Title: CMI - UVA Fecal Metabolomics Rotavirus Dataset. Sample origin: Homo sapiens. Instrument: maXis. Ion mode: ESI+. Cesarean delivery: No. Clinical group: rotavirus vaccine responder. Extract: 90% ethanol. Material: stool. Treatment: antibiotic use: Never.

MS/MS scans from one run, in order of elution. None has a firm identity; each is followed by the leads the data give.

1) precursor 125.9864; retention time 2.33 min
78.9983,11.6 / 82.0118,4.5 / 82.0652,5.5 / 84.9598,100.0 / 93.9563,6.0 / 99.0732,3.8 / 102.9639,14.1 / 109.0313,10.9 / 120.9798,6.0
Likely inorganic or metal-containing ion. A better scan would help confirm this. Estimated probability 0.78.

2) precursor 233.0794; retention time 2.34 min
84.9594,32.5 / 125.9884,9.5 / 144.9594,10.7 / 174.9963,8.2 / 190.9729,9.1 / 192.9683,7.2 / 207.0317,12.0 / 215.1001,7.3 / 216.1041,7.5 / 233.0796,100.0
Best ion formula, uncertain: C11H14NaO4+. This ion alone may not settle the call.

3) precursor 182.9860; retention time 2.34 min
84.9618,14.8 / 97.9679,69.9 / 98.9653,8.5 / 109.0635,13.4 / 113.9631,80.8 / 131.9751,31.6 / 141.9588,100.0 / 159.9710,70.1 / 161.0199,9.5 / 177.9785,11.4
Likely inorganic or metal-containing ion. Estimated probability 0.80.

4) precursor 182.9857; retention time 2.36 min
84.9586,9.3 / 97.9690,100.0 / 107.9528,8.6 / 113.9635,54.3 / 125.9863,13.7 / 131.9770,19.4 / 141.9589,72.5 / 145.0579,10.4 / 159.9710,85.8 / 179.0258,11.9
Likely inorganic or metal-containing ion. Estimated probability 0.80.

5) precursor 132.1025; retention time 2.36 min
76.0171,6.8 / 84.9613,11.8 / 85.0657,5.4 C5H9O+ / 86.0967,100.0 C5H12N+ / 87.1002,7.9 / 88.0236,6.1 / 114.9554,3.3 / 132.1043,20.4
Tentatively Leucine, CC(C)CC(N)C(=O)O or a related isomer (C6H13NO2, [M+H]+). Estimated probability 0.59.
Ranked candidates for C6H13NO2 [M+H]+: Leucine, CC(C)CC(N)C(=O)O: 0.59; Isoleucine, CCC(C)C(N)C(=O)O: 0.07; other: 0.34

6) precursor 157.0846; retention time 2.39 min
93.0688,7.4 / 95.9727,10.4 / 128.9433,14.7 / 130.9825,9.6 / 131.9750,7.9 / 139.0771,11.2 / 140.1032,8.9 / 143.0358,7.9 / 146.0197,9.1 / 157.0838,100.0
Losses from the precursor: CH2O2 + H2O to 93.0688.

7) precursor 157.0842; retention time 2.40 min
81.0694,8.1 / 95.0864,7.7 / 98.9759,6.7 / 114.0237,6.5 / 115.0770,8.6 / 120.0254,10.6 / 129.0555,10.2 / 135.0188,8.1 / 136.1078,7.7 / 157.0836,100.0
Small ions: 81.0694 C6H9+.

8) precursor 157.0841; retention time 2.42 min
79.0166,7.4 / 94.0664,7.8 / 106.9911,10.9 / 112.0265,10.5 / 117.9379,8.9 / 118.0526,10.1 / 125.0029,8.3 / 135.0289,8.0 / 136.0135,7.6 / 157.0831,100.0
Best ion formula, uncertain: C6H14NaO3+. This spectrum alone may not be enough to confirm it.

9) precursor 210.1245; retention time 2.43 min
77.0410,16.4 / 86.0996,8.1 / 101.9396,7.4 / 105.0130,8.5 / 105.0327,36.4 C5H3N3+• / 112.0495,13.0 / 144.9607,8.8 / 149.0610,100.0 C9H9O2+ / 162.9638,14.8 / 175.0985,7.6
Best ion formula, uncertain: C10H16N3O2+. This ion alone may not settle the call. Estimated probability 0.71.

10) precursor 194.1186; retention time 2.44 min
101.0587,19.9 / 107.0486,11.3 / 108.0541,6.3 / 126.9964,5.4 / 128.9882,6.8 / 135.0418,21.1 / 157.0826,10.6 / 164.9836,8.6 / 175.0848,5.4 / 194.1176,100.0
Composition C11H16NO2+; not identified further. A better scan would help confirm this.

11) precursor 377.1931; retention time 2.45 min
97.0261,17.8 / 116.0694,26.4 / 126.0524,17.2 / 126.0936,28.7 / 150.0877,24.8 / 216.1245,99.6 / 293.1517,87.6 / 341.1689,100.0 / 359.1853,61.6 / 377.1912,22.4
Best ion formula, uncertain: C16H29N2O8+. A better scan would help confirm this.

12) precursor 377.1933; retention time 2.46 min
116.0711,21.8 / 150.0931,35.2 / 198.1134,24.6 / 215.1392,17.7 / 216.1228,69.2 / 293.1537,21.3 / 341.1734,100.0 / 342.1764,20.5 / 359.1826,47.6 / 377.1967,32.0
Best ion formula, uncertain: C16H29N2O8+. A better scan would help confirm this.

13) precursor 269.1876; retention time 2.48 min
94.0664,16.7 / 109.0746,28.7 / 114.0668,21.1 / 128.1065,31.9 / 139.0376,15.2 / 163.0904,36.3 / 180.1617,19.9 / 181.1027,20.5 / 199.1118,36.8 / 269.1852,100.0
No annotation.

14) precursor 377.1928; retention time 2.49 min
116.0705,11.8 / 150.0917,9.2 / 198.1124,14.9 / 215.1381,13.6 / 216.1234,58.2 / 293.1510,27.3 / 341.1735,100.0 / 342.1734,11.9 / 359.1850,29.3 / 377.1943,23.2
C16H29N2O8+; most likely C16H28N2O8 as [M+H]+. No structure assigned.

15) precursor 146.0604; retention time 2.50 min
86.0964,6.0 / 86.9066,4.6 / 91.0534,27.7 / 95.0257,4.0 / 105.0322,4.0 / 111.0448,3.6 / 117.0583,11.8 C8H7N+• / 118.0651,100.0 C8H8N+ / 119.0657,10.7 / 146.0604,99.8 C9H8NO+ (precursor)
Composition C9H8NO+; not identified further. A better scan would help confirm this. Estimated probability 0.97.

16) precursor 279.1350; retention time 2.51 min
91.0539,18.4 C7H7+ / 114.0543,6.0 C5H8NO2+ / 116.0706,92.7 C5H10NO2+ / 119.0484,7.9 / 136.0760,100.0 C8H10NO+ / 137.0791,7.7 / 214.1453,11.2 / 242.1405,11.2 / 260.1505,49.3 / 279.1349,29.1 C14H19N2O4+ (precursor)
Tentatively tyrosyl-proline, NC(Cc1ccc(O)cc1)C(=O)N1CCCC1C(=O)O or a related isomer (C14H18N2O4, [M+H]+). Estimated probability 0.58.
Ranked candidates for C14H18N2O4 [M+H]+: tyrosyl-proline, NC(Cc1ccc(O)cc1)C(=O)N1CCCC1C(=O)O: 0.58; other: 0.42

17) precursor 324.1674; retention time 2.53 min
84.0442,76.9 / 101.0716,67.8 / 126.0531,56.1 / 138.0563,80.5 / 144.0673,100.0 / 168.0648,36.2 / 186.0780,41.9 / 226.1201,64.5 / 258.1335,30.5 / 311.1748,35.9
Small ions: 101.0716 C4H9N2O+, 84.0442 C4H6NO+.

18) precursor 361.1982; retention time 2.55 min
116.0704,31.4 C5H10NO2+ / 126.0937,13.2 / 142.0887,13.8 / 164.1061,27.4 / 182.1170,13.9 / 200.1279,100.0 C10H18NO3+ / 307.1659,79.3 C16H23N2O4+ / 325.1756,85.9 C16H25N2O5+ / 343.1879,51.2 C16H27N2O6+ / 361.1984,20.3 C16H29N2O7+ (precursor)
Best ion formula, uncertain: C16H29N2O7+. Estimated probability 0.77.

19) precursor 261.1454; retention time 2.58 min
84.0445,52.8 C4H6NO+ / 86.0962,100.0 C5H12N+ / 130.0507,19.5 C5H8NO3+ / 132.1031,94.1 C6H14NO2+ / 141.9643,6.0 / 171.0860,12.3 / 198.1140,23.1 / 243.1403,6.0 / 244.1184,13.1 C11H18NO5+ / 261.1437,38.5 C11H21N2O5+ (precursor)
Tentatively gamma-Glutamylleucine, CC(C)CC(NC(=O)CCC(N)C(=O)O)C(=O)O or a related isomer (C11H20N2O5, [M+H]+). Likely class: Carboxylic acids and derivatives. Estimated probability 0.55.
Ranked candidates for C11H20N2O5 [M+H]+: gamma-Glutamylleucine, CC(C)CC(NC(=O)CCC(N)C(=O)O)C(=O)O: 0.55; gamma-Glu-Ile, CCC(C)C(NC(=O)CCC(N)C(=O)O)C(=O)O: 0.15; 2-[[(4S)-4-amino-4-carboxybutanoyl]amino]hexanoic acid, CCCCC(NC(=O)CCC(N)C(=O)O)C(=O)O: 0.08; other: 0.22

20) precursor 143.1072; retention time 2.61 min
83.0498,4.1 C5H7O+ / 83.0866,7.4 C6H11+ / 84.9593,5.1 / 85.0646,28.9 C5H9O+ / 97.1013,17.3 C7H13+ / 98.0664,4.2 / 107.0862,31.7 C8H11+ / 125.0965,100.0 C8H13O+ / 126.1029,3.1 / 143.1076,78.8 C8H15O2+ (precursor)
C8H15O2+; most likely C8H14O2 as [M+H]+. No structure assigned. Estimated probability 0.77.

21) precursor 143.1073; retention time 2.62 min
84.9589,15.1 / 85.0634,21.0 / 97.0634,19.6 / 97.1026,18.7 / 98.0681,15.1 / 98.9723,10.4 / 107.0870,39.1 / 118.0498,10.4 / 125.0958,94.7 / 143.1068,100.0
Composition C8H15O2+; not identified further. A better scan would help confirm this.

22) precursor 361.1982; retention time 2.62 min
116.0709,20.7 C5H10NO2+ / 200.1293,100.0 C10H18NO3+ / 218.1438,23.9 / 229.1556,16.2 C11H21N2O3+ / 307.1668,52.5 C16H23N2O4+ / 325.1758,48.8 C16H25N2O5+ / 326.1835,13.1 C16H26N2O5+• / 343.1923,38.7 / 359.2175,20.0 / 361.1993,21.9 C16H29N2O7+ (precursor)
C16H29N2O7+; most likely C16H28N2O7 as [M+H]+. No structure assigned. Estimated probability 0.73.

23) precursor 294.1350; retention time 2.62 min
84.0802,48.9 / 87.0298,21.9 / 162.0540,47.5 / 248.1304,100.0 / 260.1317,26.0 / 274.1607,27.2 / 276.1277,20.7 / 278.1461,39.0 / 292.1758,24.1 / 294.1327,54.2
Best ion formula, uncertain: C15H20NO5+.

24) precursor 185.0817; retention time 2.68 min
95.0120,7.1 / 110.0366,16.8 C6H6O2+• / 125.0592,31.4 C7H9O2+ / 127.0387,8.6 C6H7O3+ / 139.0388,11.2 C7H7O3+ / 153.0558,77.0 C8H9O3+ / 154.0612,39.3 / 155.0659,4.4 / 170.0559,8.2 / 185.0821,100.0 C9H13O4+ (precursor)
[M+H]+ of C9H12O4; best candidate, uncertain: 3,4,5-Trimethoxyphenol, COc1cc(O)cc(OC)c1OC. A better scan would help confirm this. Estimated probability 0.53.
Ranked candidates for C9H12O4 [M+H]+: 3,4,5-Trimethoxyphenol, COc1cc(O)cc(OC)c1OC: 0.53; 2,4,5-trimethoxyphenol, COc1cc(OC)c(OC)cc1O: 0.06; other: 0.41

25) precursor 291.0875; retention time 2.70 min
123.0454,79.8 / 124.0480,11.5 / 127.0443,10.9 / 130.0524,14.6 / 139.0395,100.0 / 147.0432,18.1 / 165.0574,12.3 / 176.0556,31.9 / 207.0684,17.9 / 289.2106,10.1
[M+H]+ of C15H14O6; best candidate, uncertain: epicatechin, Oc1cc(O)c2c(c1)OC(c1ccc(O)c(O)c1)C(O)C2.

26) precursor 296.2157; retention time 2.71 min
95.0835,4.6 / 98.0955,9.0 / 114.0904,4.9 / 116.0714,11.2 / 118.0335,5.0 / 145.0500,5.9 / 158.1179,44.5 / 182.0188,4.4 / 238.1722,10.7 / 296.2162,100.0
Unassigned.

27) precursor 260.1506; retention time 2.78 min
99.0821,3.7 / 100.0393,33.1 C4H6NO2+ / 116.0709,8.1 C5H10NO2+ / 118.0504,4.9 C4H8NO3+ / 146.0461,100.0 C5H8NO4+ / 147.0497,5.8 / 214.1465,16.8 / 215.1499,3.9 / 242.1764,5.0 / 260.1497,7.8 C12H22NO5+ (precursor)
C12H22NO5+; most likely C12H21NO5 as [M+H]+. No structure assigned. A better scan would help confirm this. Estimated probability 0.82.

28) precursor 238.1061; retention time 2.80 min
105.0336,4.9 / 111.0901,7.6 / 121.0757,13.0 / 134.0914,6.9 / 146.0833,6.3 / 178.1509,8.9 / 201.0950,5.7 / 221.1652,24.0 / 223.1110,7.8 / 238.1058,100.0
Composition C10H17NNaO4+; not identified further. This ion alone may not settle the call.

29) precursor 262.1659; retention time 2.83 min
82.0655,69.1 C5H8N+ / 83.0481,14.5 / 100.0755,15.6 C5H10NO+ / 128.0713,24.0 C6H10NO2+ / 129.0558,14.7 C6H9O3+ / 142.0882,33.6 / 156.1024,100.0 C8H14NO2+ / 157.1061,19.7 / 174.1142,14.2 / 216.1233,68.0 C10H18NO4+
Best ion formula, uncertain: C12H24NO5+. A better scan would help confirm this. Estimated probability 0.69.

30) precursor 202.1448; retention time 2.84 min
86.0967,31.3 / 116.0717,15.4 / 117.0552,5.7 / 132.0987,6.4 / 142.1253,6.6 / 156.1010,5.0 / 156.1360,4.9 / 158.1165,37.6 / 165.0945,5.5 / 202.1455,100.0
C10H20NO3+; most likely C10H19NO3 as [M+H]+. No structure assigned.

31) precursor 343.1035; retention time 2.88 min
105.0346,5.0 C7H5O+ / 133.0641,5.8 / 137.0607,32.9 C8H9O2+ / 140.0486,9.4 / 153.0540,8.3 / 163.0766,21.1 C10H11O2+ / 181.0505,100.0 C9H9O4+ / 182.0534,8.6 / 199.0615,6.9 C9H11O5+ / 341.2020,6.6
Tentatively COc1cc(C(=O)OCC2OC(O)C(O)C(O)C2O)cc(OC)c1O or a related isomer (C15H20O10, [M+H-H2O]+). Estimated probability 0.51.
Ranked candidates for C15H20O10 [M+H-H2O]+: COc1cc(C(=O)OCC2OC(O)C(O)C(O)C2O)cc(OC)c1O: 0.31; Benzoic acid + 1O, 2MeO, O-Hex, COc1cc(C(=O)OC2OC(CO)C(O)C(O)C2O)cc(OC)c1O: 0.09; Glucosyringic acid, COc1cc(C(=O)O)cc(OC)c1OC1OC(CO)C(O)C(O)C1O: 0.07; COc1cc(C(=O)OC2C(O)OC(CO)C(O)C2O)cc(OC)c1O: 0.03; other: 0.50

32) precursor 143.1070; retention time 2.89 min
81.0686,18.8 / 83.0860,37.1 C6H11+ / 85.0644,9.3 C5H9O+ / 97.1010,32.0 C7H13+ / 98.0644,9.6 / 107.0867,19.1 C8H11+ / 118.0474,10.3 / 125.0968,100.0 C8H13O+ / 130.0284,10.8 / 143.1083,58.1 C8H15O2+ (precursor)
Composition C8H15O2+; not identified further. A better scan would help confirm this. Estimated probability 0.97.
Ranked candidates for C8H14O2 [M+H]+: CCCC1CCCC(=O)O1: 0.19; gamma-Octanolactone, CCCCC1CCC(=O)O1: 0.06; 4-butyloxolan-2-one, CCCCC1COC(=O)C1: 0.04; other: 0.71

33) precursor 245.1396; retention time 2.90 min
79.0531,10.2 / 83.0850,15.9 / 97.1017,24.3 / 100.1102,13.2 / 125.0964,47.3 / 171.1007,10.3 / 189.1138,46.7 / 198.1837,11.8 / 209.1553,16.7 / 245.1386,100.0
Best ion formula, uncertain: C12H21O5+.

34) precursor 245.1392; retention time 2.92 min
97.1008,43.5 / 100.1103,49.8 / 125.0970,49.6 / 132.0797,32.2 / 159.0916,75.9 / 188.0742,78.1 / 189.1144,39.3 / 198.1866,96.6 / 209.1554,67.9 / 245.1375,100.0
Composition C12H21O5+; not identified further. A better scan would help confirm this. Much of the strong signal is not assigned to this ion.
